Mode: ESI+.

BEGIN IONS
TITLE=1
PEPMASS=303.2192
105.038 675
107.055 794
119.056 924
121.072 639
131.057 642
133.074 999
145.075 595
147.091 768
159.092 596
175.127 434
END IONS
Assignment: Small ions: 145.075 C9H9N2+. Retention 211 s.

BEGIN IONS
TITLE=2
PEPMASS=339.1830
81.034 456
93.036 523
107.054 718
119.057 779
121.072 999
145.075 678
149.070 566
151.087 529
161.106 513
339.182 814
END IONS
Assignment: Small ions: 151.087 C8H11N2O+. Retention 212 s.

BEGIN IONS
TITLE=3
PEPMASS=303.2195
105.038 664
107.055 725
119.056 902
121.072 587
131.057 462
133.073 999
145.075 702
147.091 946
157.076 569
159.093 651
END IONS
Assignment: Small ions: 157.076 C10H9N2+. Retention 213 s.

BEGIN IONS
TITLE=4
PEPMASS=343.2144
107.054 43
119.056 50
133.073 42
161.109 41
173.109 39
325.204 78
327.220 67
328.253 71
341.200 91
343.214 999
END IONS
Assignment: Neutral losses: H2O to 325.204. Retention 216 s.

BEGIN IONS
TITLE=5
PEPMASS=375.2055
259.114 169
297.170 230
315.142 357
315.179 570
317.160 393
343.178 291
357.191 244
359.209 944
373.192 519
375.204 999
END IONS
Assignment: Neutral losses: CH4O to 343.178. Retention 216 s.

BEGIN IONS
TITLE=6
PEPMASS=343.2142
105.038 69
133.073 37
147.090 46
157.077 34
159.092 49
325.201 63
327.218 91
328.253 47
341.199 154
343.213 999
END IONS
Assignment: Not annotated. Retention 217 s.

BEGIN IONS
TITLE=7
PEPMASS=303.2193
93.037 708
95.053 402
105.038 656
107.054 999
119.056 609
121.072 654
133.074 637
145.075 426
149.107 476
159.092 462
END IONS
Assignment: Not annotated. Retention 219 s.

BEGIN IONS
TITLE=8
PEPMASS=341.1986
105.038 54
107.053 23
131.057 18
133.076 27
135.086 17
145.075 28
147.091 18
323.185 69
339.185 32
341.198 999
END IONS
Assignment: No confident match or formula. Retention 219 s.

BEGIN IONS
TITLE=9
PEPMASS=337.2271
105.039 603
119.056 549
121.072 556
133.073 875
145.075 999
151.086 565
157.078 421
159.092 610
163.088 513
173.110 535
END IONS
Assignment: Tentative composition C22H29N2O+. This scan alone may not settle the call. Much of the strong signal is not assigned to this ion. Retention 219 s.

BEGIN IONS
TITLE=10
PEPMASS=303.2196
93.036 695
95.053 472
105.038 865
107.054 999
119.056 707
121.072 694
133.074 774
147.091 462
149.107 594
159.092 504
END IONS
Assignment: No annotation. Retention 220 s.

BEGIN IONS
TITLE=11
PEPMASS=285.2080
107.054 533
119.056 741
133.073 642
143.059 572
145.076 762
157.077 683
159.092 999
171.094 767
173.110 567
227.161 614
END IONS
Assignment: Small ions: 145.076 C9H9N2+. Retention 221 s.

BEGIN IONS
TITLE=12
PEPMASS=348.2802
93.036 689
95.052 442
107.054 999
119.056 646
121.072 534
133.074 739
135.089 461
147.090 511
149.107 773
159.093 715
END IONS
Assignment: No annotation. Retention 221 s.

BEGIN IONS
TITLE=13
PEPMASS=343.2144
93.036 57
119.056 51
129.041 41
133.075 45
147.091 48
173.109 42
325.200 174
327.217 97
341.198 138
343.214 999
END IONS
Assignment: Unknown. Retention 222 s.

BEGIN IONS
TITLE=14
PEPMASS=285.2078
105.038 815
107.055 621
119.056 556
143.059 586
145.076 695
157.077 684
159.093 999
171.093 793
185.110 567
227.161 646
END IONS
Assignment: Small ions: 145.076 C9H9N2+. Retention 223 s.

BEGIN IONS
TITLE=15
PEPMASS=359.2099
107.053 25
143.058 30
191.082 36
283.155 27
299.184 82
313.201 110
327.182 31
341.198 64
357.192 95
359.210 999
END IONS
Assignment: Tentative composition C22H28N2NaO+. Another ion of the same compound would help confirm this. Retention 224 s.

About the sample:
Source: Sarcophyton trocheliophorum
MS platform: maXis
Preparation in this study: Dried coral extracted with dichloromethane-methanol (1:1); reverse phase C18 LC, ESI positive, maXis QTOF; technical replicates and duplicate injections; internal standard added.
Sample: method: C18 reverse phase, ESI positive, maXis; material: soft coral crude extract; extract: dichloromethane-methanol (1:1); setting: West Channel; latitude and longitude as deposited: 7.54 N, 134.47 E
Study: Sarcophyton coral samples from Palau
Tags: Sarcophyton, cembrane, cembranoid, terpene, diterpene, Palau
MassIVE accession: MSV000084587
